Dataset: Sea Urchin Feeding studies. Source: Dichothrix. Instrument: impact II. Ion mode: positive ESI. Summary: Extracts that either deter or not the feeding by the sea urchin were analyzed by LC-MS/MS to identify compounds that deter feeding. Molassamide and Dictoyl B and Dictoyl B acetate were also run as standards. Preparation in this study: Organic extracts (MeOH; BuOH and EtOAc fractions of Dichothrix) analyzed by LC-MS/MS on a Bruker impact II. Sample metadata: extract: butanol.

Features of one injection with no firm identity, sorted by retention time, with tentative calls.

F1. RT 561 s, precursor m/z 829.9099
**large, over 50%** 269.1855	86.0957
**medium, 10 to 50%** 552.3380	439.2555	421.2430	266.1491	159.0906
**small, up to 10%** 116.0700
Small ions: 159.0906 C10H11N2+, 116.0700 C5H10NO2+, 86.0957 C5H12N+. Commonly read as 86.0957 (leucine or isoleucine immonium), though other structures fit.

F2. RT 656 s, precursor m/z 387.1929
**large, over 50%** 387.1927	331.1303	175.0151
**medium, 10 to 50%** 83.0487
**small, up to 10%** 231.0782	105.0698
Best ion formula, uncertain: C21H27N2O5+. A better scan would help confirm this.

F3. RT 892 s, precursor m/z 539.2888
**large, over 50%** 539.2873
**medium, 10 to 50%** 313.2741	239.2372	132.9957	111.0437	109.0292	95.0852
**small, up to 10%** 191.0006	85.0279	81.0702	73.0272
Small ions: 95.0852 C7H11+, 85.0279 C4H5O2+, 81.0702 C6H9+.

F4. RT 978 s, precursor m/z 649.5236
**large, over 50%** 487.4724 [C30H63O4+]	95.0854 [C7H11+]
**medium, 10 to 50%** 469.4621 [C30H61O3+]	451.4519 [C30H59O2+]	433.4409	415.4306	137.1324 [C10H17+]	123.1168 [C9H15+]	111.1168 [C8H15+]	109.1011 [C8H13+]	97.1011 [C7H13+]	83.0851 [C6H11+]	81.0696 [C6H9+]	69.0694 [C5H9+]
Tentatively 1-(O-glucopyranosyl)-(1,3R,27S,29R)-triacontanetetrol, CC(O)CC(O)CCCCCCCCCCCCCCCCCCCCCCCC(O)CCOC1OC(CO)C(O)C(O)C1O or a related isomer (C36H72O9, [M+H]+). Confidence 0.61.
Candidates for C36H72O9 [M+H]+, with the chance of each: 0.61 1-(O-glucopyranosyl)-(1,3R,27S,29R)-triacontanetetrol, CC(O)CC(O)CCCCCCCCCCCCCCCCCCCCCCCC(O)CCOC1OC(CO)C(O)C(O)C1O | 0.39 not listed

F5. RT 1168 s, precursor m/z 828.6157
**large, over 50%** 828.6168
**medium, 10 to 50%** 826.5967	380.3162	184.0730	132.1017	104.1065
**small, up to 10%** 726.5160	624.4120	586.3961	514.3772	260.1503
Small ions: 132.1017 C6H14NO2+, 104.1065 C5H14NO+. Commonly read as 104.1065 (choline), though other structures fit.

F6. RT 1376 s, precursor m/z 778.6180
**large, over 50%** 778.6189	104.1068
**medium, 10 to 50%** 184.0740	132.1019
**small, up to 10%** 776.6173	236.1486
Small ions: 132.1019 C6H14NO2+, 104.1068 C5H14NO+. Commonly read as 104.1068 (choline), though other structures fit.
